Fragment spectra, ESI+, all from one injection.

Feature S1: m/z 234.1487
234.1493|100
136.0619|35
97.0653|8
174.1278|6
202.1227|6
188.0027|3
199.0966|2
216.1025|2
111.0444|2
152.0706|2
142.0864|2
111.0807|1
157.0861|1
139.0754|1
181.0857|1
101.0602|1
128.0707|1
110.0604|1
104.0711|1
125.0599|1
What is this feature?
Ion formula probably C14H20NO2+. Eluted at 3.0 min.

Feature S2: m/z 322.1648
322.1652|100 C17H24NO5+ precursor
304.1549|5 C17H22NO4+
230.1535|4 C15H20NO+
304.1196|4
276.1600|4 C16H22NO3+
276.1239|3 C15H18NO4+
111.0443|3 C6H7O2+
244.0958|2
258.1484|2 C16H20NO2+
290.1041|2
305.1501|2
304.1915|2
110.0604|2 C6H8NO+
139.0390|2 C7H7O3+
124.0757|1 C7H10NO+
232.1330|1 C14H18NO2+
97.0652|1 C6H9O+
262.1046|1
83.0497|1 C5H7O+
164.1435|1 C11H18N+
141.0544|1 C7H9O3+
305.1128|1
304.0826|1
138.0549|1 C7H8NO2+
99.0446|1 C5H7O2+
269.1039|1
95.0496|1 C6H7O+
286.1454|1
Best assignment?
Likely formula C17H23NO5 ([M+H]+, ion C17H24NO5+). Eluted at 3.3 min.

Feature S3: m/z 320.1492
320.1494|100 C17H22NO5+ precursor
230.1539|75 C15H20NO+
258.1489|29 C16H20NO2+
276.1595|11 C16H22NO3+
202.1226|9 C13H16NO+
240.1382|6 C16H18NO+
202.1591|5 C14H20N+
96.0812|4 C6H10N+
246.1488|3 C15H20NO2+
302.1456|3
230.1170|2
285.0967|2
302.1111|2
What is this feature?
Likely formula C17H21NO5 ([M+H]+, ion C17H22NO5+). Eluted at 2.9 min.

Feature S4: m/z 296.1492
296.1506|100 C15H22NO5+ precursor
215.0549|37
197.0444|35 C9H9O5+
250.1441|30 C14H20NO3+
169.0495|29 C8H9O4+
229.0706|23
165.0910|19 C10H13O2+
149.0961|17 C10H13O+
139.0390|15 C7H7O3+
115.0391|14 C5H7O3+
208.1329|13 C12H18NO2+
191.1065|11 C12H15O2+
238.1073|11 C12H16NO4+
192.1018|10 C11H14NO2+
278.1394|9 C15H20NO4+
251.1472|9
141.0546|8 C7H9O3+
127.0391|8 C6H7O3+
278.1034|8
247.0811|8
105.0702|7 C8H9+
279.1369|6
250.1077|6 C13H16NO4+
97.0288|5 C5H5O2+
178.0862|5 C10H12NO2+
132.0809|5 C9H10N+
278.1754|5
190.1223|4 C12H16NO+
Identity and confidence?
Likely formula C15H21NO5 ([M+H]+, ion C15H22NO5+). Eluted at 3.2 min.

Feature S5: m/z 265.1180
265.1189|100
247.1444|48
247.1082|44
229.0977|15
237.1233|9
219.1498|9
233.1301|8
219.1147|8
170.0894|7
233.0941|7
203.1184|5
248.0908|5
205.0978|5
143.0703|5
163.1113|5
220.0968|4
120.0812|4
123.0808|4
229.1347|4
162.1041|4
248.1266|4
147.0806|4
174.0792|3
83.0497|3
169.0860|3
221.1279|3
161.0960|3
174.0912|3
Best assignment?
Reads as calcium adduct ion (CaC10H22N2O2Na+). Eluted at 2.9 min.

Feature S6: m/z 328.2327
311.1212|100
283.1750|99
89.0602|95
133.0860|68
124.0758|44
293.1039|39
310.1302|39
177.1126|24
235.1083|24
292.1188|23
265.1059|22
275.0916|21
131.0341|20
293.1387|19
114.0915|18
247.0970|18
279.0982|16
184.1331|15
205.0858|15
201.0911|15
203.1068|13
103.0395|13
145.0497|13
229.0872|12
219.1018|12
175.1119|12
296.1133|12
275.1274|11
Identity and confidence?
Composition C14H34NO7+; not identified further. Eluted at 2.9 min.

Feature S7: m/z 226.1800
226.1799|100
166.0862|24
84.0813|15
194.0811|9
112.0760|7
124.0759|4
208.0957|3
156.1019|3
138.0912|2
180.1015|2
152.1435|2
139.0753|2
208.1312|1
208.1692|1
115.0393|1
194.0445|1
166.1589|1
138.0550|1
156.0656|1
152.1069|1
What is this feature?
Ion formula probably C13H24NO2+. The call may need more than this one scan. Eluted at 3.4 min.

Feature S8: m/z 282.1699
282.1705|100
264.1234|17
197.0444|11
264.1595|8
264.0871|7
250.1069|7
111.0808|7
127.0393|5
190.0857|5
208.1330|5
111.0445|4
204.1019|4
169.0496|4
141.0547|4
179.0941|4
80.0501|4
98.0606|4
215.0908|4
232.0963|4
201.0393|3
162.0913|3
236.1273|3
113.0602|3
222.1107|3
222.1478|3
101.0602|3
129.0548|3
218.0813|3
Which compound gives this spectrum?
Likely formula C15H23NO4 ([M+H]+, ion C15H24NO4+). Eluted at 3.0 min.

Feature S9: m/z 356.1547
239.0549|100 C11H11O6+
113.0237|39 C5H5O3+
257.0644|38
179.0340|37 C9H7O4+
127.0391|36 C6H7O3+
111.0445|33 C6H7O2+
85.0290|31 C4H5O2+
169.0497|30 C8H9O4+
99.0446|29 C5H7O2+
155.0339|25 C7H7O4+
339.1079|22
321.0989|21
338.1241|19
253.0706|16 C12H13O6+
271.0817|16 C12H15O7+
87.0446|16 C4H7O2+
225.0392|15 C10H9O6+
83.0498|15 C5H7O+
321.1360|15
101.0602|15 C5H9O2+
143.0706|14 C7H11O3+
320.1141|14
151.0394|13 C8H7O3+
197.0445|13
145.0497|13 C6H9O4+
129.0548|13 C6H9O3+
229.0688|12
97.0290|12 C5H5O2+
What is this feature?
Likely formula C13H22O10 ([M+NH4]+, ion C13H26NO10+). Eluted at 2.8 min.

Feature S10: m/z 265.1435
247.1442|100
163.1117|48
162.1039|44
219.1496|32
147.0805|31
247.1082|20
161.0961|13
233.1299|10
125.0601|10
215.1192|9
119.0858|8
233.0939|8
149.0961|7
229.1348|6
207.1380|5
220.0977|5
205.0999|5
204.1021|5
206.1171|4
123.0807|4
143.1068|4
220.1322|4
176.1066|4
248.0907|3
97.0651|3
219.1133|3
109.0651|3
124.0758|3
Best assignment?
Likely formula C15H20O4 ([M+H]+, ion C15H21O4+). Eluted at 3.2 min.

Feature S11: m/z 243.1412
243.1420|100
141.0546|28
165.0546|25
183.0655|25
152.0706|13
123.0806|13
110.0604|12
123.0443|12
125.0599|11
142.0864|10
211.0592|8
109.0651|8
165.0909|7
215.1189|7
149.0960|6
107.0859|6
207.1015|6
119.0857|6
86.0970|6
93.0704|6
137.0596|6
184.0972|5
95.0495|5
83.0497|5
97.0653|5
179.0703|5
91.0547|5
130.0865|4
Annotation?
By mass alone: 130.0865 C6H12NO2+, 125.0599 C7H9O2+, 109.0651 C7H9O+, 107.0859 C8H11+, 97.0653 C6H9O+, 95.0495 C6H7O+, 93.0704 C7H9+. No confident formula. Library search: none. Eluted at 3.0 min.

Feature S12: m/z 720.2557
197.0445|100 C9H9O5+
127.0392|59 C6H7O3+
155.0338|33 C7H7O4+
169.0496|28 C8H9O4+
199.0602|18 C9H11O5+
231.0862|16 C10H15O6+
139.0391|14 C7H7O3+
171.0652|13 C8H11O4+
217.0705|11 C9H13O6+
249.0968|10 C10H17O7+
215.0552|7 C9H11O6+
95.0133|7 C5H3O2+
111.0444|6 C6H7O2+
85.0291|6 C4H5O2+
181.0495|6 C9H9O4+
137.0234|6 C7H5O3+
201.0398|6 C8H9O6+
233.0654|5 C9H13O7+
153.0548|4
183.0286|4
191.0540|3
99.0447|3
What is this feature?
Likely formula C27H42O21 ([M+NH4]+, ion C27H46NO21+). Eluted at 3.2 min.

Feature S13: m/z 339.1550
339.1556|100 C16H23N2O6+ precursor
307.1284|42 C15H19N2O5+
321.1445|28 C16H21N2O5+
322.1301|19
289.1186|18 C15H17N2O4+
279.1342|12 C14H19N2O4+
261.1233|10 C14H17N2O3+
321.1041|9
275.1004|9
136.0757|9 C8H10NO+
293.1484|8
262.1070|8 C14H16NO4+
276.1240|7 C15H18NO4+
111.0445|7 C6H7O2+
304.1198|7
303.1291|7
173.0961|6 C12H13O+
124.0760|6 C7H10NO+
83.0496|6 C5H7O+
307.0928|6
105.0703|6 C8H9+
161.0958|6 C11H13O+
145.1011|6 C11H13+
275.1337|5
187.1117|5 C13H15O+
215.1062|5 C14H15O2+
123.0808|5
278.1395|5 C15H20NO4+
What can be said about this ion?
[M+H]+ of C16H22N2O6; a weak lead is COC(=O)C(N)CCC(=O)NC(Cc1ccc(O)cc1)C(=O)OC or something close to it. Likely class: Carboxylic acids and derivatives. This scan alone may not settle the call. Eluted at 3.4 min.
Candidates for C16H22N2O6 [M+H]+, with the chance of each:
  0.24 COC(=O)C(N)CCC(=O)NC(Cc1ccc(O)cc1)C(=O)OC
  0.76 something else

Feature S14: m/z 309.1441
309.1448|100 C15H21N2O5+ precursor
291.0976|36
291.1339|32 C15H19N2O4+
292.0818|21
277.1186|12 C14H17N2O4+
263.1390|10 C14H19N2O3+
292.1186|9 C15H18NO5+
228.0656|9 C13H10NO3+
273.0866|8
265.1545|7 C14H21N2O3+
231.1145|7
273.1227|7 C15H17N2O3+
245.0917|7 C13H13N2O3+
246.1126|7 C14H16NO3+
154.0501|7 C7H8NO3+
138.0913|6 C8H12NO+
249.1247|6
123.0797|6
274.0714|6
247.1445|6 C14H19N2O2+
264.1238|5 C14H18NO4+
259.1079|5 C14H15N2O3+
124.0760|4 C7H10NO+
246.0765|4 C13H12NO4+
263.1018|4
233.1289|4 C13H17N2O2+
230.1168|4 C14H16NO2+
291.1693|4
Best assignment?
Composition C15H21N2O5+; not identified further. Eluted at 3.1 min.

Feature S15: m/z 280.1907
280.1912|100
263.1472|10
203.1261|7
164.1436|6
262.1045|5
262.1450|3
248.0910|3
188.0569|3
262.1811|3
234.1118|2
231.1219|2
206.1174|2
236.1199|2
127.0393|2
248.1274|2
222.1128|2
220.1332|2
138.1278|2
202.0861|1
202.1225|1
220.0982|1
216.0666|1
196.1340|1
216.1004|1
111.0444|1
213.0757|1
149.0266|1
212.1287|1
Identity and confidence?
Ion formula probably C16H26NO3+. The call may need more than this one scan. Eluted at 2.8 min.

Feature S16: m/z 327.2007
89.0603|100 C4H9O2+
133.0860|54
327.1991|22 C14H31O8+ precursor
310.1278|16
177.1126|8 C8H17O4+
309.1435|7
295.1304|5
282.1335|4
124.0761|4
264.1242|4
189.0910|3
277.1188|3
309.0997|3
87.0445|3
161.0961|3
295.0936|3
291.1266|3
Annotation?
[M+H]+ of C14H30O8; a weak lead is heptaethylene glycol, OCCOCCOCCOCCOCCOCCOCCO or something close to it. Eluted at 3.3 min.
Candidates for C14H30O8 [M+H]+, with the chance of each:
  0.14 heptaethylene glycol, OCCOCCOCCOCCOCCOCCOCCO
  0.86 something else

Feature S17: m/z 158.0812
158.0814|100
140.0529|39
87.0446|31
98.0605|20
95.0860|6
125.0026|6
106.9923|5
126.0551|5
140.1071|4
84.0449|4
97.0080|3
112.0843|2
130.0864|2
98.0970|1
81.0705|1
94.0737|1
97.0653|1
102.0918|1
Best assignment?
Composition C7H12NO3+; not identified further. Eluted at 3.1 min.

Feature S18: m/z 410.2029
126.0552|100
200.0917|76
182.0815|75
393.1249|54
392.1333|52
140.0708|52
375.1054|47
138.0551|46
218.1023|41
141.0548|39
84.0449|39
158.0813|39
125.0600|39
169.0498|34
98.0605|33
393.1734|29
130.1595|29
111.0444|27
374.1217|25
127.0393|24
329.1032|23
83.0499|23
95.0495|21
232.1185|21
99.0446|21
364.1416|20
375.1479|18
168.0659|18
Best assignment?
By mass alone: 169.0498 C8H9O4+, 168.0659 C8H10NO3+, 158.0813 C7H12NO3+, 141.0548 C7H9O3+, 140.0708 C7H10NO2+, 138.0551 C7H8NO2+, 130.1595 C8H20N+, 127.0393 C6H7O3+, 126.0552 C6H8NO2+, 125.0600 C7H9O2+, 111.0444 C6H7O2+, 99.0446 C5H7O2+, 98.0605 C5H8NO+, 95.0495 C6H7O+, 84.0449 C4H6NO+. Tentative formulas, best first: C17H32NO10+ 0.27. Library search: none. Eluted at 3.0 min.

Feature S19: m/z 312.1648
213.0756|100 C10H13O5+
127.0391|99 C6H7O3+
181.0495|26 C9H9O4+
231.0854|24
157.0496|19 C7H9O4+
139.0391|17 C7H7O3+
183.0651|17 C9H11O4+
199.0600|15 C9H11O5+
99.0445|14 C5H7O2+
121.0285|14 C7H5O2+
111.0444|13 C6H7O2+
155.0339|13 C7H7O4+
153.0545|13 C8H9O3+
294.1339|12
294.0970|12
266.1389|11
295.1250|9
171.0653|9 C8H11O4+
143.0704|8 C7H11O3+
217.0697|8
125.0236|7 C6H5O3+
95.0132|7 C5H3O2+
87.0446|7 C4H7O2+
151.0392|7 C8H7O3+
248.1282|7
149.0233|7 C8H5O3+
75.0447|6 C3H7O2+
125.0599|6 C7H9O2+
What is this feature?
Likely formula C12H22O8 ([M+NH4]+, ion C12H26NO8+). This scan alone may not settle the call. Eluted at 3.2 min.

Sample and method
Source given for the study: environmental samples
Mass spectrometer: Q Exactive
Preparation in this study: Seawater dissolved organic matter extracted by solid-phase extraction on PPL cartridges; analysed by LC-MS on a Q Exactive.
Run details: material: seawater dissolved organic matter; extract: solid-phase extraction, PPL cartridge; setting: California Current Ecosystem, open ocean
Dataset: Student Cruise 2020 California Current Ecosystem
